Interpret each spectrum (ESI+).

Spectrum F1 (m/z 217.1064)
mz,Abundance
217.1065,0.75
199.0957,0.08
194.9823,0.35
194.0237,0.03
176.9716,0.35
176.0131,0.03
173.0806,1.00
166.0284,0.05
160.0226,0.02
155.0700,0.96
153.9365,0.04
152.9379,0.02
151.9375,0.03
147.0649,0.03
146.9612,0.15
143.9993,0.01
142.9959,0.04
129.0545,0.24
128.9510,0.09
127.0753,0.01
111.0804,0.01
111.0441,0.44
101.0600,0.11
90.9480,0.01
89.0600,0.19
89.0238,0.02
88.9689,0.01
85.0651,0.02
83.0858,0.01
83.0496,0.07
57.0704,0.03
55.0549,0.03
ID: [M+H]+ of C10H16O5; a weak lead is Lactone G (AA-DEG), O=C1CCCCC(=O)OCCOCCO1 or something close to it. Elutes at 0.6 min.
Chance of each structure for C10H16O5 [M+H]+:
  Lactone G (AA-DEG), O=C1CCCCC(=O)OCCOCCO1 0.30
  not listed 0.70
Assigned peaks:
  83.0496 C5H7O+
  89.0600 C4H9O2+
  101.0600 C5H9O2+
  111.0441 C6H7O2+
  129.0545 C6H9O3+
  155.0700 C8H11O3+
  173.0806 C8H13O4+
  199.0957 C10H15O4+
  217.1065 precursor

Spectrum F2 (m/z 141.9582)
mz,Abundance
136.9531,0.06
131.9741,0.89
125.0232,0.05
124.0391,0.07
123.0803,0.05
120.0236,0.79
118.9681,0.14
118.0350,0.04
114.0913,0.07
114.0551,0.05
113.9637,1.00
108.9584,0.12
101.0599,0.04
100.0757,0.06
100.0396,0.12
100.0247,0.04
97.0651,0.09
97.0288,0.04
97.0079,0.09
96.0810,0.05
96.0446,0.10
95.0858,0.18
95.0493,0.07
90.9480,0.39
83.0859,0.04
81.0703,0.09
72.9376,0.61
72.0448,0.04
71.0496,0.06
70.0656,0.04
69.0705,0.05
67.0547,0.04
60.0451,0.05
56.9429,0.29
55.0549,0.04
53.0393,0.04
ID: Reads as inorganic or metal-containing ion. Elutes at 0.7 min.

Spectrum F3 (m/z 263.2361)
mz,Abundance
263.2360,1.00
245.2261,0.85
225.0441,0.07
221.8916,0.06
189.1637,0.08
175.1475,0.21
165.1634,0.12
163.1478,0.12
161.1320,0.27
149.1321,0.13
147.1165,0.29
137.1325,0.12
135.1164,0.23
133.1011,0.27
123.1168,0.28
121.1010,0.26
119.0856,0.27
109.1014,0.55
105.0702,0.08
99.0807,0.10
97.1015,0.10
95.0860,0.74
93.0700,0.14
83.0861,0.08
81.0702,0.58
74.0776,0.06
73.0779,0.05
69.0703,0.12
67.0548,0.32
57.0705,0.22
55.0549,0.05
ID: Ion formula C18H31O+; adduct and structure open. Likely class: Fatty Acyls. Elutes at 0.7 min.
Assigned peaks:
  55.0549 C4H7+
  57.0705 C4H9+
  67.0548 C5H7+
  69.0703 C5H9+
  81.0702 C6H9+
  83.0861 C6H11+
  93.0700 C7H9+
  95.0860 C7H11+
  97.1015 C7H13+
  99.0807 C6H11O+
  105.0702 C8H9+
  109.1014 C8H13+
  119.0856 C9H11+
  121.1010 C9H13+
  123.1168 C9H15+
  133.1011 C10H13+
  135.1164 C10H15+
  137.1325 C10H17+
  147.1165 C11H15+
  149.1321 C11H17+
  161.1320 C12H17+
  163.1478 C12H19+
  165.1634 C12H21+
  175.1475 C13H19+
  189.1637 C14H21+
  245.2261 C18H29+
  263.2360 precursor

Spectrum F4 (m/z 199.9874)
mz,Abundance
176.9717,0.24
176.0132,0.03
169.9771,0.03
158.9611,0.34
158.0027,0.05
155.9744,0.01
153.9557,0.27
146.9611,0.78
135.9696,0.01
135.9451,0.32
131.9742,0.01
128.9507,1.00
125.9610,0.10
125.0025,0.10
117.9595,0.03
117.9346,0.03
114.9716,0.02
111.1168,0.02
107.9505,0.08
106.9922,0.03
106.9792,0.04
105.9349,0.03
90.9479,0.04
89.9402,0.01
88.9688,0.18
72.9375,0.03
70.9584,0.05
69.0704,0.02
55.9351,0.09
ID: Reads as inorganic or metal-containing ion. Elutes at 0.6 min.

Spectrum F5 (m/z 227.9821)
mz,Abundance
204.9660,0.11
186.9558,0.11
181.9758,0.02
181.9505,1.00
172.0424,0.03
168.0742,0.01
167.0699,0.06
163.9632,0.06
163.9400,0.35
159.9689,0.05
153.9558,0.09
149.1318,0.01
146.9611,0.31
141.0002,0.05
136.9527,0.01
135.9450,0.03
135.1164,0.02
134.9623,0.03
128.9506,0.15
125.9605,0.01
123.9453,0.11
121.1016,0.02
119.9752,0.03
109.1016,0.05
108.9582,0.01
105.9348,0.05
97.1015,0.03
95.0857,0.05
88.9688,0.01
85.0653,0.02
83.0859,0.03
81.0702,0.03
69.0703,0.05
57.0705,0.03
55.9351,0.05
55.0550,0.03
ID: Reads as inorganic or metal-containing ion. Elutes at 0.6 min.

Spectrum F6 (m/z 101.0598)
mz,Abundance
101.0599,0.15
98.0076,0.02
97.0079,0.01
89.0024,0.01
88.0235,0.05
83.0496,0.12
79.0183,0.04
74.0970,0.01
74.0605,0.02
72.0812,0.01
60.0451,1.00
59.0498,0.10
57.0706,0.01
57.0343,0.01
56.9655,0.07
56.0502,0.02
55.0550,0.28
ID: Ion formula probably C5H9O2+. Some main peaks are unassigned, so the spectrum may be mixed. Elutes at 0.6 min.

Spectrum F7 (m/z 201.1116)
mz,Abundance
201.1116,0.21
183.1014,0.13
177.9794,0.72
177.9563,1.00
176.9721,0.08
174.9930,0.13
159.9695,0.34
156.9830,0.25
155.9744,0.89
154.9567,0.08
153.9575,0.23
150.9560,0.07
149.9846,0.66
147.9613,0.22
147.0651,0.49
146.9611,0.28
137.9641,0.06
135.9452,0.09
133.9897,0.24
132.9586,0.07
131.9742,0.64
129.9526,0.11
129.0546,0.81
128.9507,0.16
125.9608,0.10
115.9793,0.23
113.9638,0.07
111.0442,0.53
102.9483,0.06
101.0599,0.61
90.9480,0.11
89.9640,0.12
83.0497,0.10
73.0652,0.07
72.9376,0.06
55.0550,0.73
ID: Ion formula C10H17O4+; adduct and structure open. Some main peaks are unassigned, so the spectrum may be mixed. Elutes at 0.6 min.

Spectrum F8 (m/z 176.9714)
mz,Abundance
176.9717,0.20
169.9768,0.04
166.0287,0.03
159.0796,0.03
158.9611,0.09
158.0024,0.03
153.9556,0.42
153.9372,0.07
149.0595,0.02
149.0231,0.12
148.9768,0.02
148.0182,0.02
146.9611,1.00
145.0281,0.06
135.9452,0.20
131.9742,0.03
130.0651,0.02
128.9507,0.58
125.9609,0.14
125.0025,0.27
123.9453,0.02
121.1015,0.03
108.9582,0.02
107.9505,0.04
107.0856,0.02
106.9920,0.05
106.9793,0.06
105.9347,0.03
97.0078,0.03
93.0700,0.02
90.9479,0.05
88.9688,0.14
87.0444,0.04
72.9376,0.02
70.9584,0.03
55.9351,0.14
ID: Reads as inorganic or metal-containing ion. Elutes at 0.6 min.

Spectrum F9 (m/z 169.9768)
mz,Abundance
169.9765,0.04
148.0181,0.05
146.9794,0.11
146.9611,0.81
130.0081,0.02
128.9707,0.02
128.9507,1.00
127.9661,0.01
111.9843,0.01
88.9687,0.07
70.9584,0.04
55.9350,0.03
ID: Reads as inorganic or metal-containing ion. Elutes at 0.6 min.

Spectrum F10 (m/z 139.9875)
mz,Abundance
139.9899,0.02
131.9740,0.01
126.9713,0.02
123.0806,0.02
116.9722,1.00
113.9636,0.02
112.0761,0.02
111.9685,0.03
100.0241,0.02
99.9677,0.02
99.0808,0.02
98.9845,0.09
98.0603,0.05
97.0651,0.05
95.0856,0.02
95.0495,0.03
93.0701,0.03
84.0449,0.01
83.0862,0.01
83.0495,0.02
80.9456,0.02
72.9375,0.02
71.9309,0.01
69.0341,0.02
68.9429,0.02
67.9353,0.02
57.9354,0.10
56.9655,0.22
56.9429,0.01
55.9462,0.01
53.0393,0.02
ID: Reads as inorganic or metal-containing ion. Elutes at 0.6 min.

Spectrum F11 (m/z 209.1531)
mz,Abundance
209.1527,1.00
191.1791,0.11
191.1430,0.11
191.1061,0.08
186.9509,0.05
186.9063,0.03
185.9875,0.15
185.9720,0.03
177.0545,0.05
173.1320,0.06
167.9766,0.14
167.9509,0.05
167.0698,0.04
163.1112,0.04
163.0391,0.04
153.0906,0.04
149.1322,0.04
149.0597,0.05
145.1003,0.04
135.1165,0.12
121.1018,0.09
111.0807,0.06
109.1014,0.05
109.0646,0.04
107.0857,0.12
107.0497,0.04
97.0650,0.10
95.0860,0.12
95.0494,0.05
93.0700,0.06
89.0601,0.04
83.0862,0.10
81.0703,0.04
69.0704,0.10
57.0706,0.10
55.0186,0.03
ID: Ion formula C13H21O2+; adduct and structure open. Elutes at 0.7 min.
Assigned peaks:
  55.0186 C3H3O+
  57.0706 C4H9+
  69.0704 C5H9+
  81.0703 C6H9+
  83.0862 C6H11+
  93.0700 C7H9+
  95.0494 C6H7O+
  95.0860 C7H11+
  97.0650 C6H9O+
  107.0497 C7H7O+
  107.0857 C8H11+
  109.0646 C7H9O+
  109.1014 C8H13+
  111.0807 C7H11O+
  121.1018 C9H13+
  135.1165 C10H15+
  145.1003 C11H13+
  149.1322 C11H17+
  153.0906 C9H13O2+
  163.1112 C11H15O+
  173.1320 C13H17+
  191.1430 C13H19O+
  209.1527 precursor

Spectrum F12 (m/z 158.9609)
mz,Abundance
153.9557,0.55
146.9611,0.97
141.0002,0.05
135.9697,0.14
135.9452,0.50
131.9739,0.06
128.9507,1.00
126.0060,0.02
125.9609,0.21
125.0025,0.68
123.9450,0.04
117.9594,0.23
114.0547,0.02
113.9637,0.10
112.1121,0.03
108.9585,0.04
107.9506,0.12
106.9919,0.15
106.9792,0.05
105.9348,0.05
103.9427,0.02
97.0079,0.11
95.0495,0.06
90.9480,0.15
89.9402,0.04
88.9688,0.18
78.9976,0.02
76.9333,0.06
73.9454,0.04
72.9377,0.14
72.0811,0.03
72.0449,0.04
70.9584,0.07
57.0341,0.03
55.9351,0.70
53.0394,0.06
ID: Reads as inorganic or metal-containing ion. Elutes at 0.6 min.

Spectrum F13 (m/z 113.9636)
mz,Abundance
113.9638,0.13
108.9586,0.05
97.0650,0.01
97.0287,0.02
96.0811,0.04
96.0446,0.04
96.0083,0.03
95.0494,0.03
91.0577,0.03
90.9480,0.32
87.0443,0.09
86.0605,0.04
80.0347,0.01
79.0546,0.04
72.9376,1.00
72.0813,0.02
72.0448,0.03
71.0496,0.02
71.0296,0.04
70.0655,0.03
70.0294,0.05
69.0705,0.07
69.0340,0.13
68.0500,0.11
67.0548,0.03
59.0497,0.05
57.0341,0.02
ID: Reads as iron adduct ion (FeC2H4NO+). Elutes at 0.7 min.

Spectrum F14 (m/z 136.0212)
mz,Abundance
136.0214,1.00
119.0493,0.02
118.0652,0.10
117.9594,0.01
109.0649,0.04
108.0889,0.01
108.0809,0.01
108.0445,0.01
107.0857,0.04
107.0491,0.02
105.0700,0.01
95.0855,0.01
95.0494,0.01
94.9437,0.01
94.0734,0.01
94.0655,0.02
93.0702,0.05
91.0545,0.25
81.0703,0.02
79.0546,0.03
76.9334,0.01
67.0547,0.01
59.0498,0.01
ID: Ion formula probably C7H6NS+. This spectrum alone may not be enough to confirm it. Elutes at 0.6 min.

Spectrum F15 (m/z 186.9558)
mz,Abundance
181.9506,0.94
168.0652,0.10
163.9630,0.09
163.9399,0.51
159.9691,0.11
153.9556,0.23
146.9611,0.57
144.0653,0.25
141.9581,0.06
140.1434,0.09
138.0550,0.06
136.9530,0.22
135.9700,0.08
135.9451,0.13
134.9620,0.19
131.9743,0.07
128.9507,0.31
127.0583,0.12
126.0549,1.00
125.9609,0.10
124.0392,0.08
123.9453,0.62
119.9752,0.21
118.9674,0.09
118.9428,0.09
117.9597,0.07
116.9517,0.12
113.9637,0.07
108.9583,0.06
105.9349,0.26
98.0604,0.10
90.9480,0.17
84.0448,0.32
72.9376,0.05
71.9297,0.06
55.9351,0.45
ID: Reads as inorganic or metal-containing ion. Elutes at 0.6 min.

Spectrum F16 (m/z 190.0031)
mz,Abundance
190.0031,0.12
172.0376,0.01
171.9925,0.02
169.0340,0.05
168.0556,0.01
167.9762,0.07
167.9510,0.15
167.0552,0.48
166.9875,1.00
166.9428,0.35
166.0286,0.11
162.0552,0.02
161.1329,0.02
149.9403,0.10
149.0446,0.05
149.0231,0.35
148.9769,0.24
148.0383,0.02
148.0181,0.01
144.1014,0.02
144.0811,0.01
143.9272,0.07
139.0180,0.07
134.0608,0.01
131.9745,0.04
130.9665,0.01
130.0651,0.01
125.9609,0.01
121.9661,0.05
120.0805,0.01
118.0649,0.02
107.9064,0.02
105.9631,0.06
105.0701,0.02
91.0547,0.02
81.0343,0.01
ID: Reads as inorganic or metal-containing ion. Elutes at 0.7 min.

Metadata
Source: Mus musculus
Treatment: high-fat diet
Project: The effect of Hyperoside in High-fat Fed mus on Metabolism
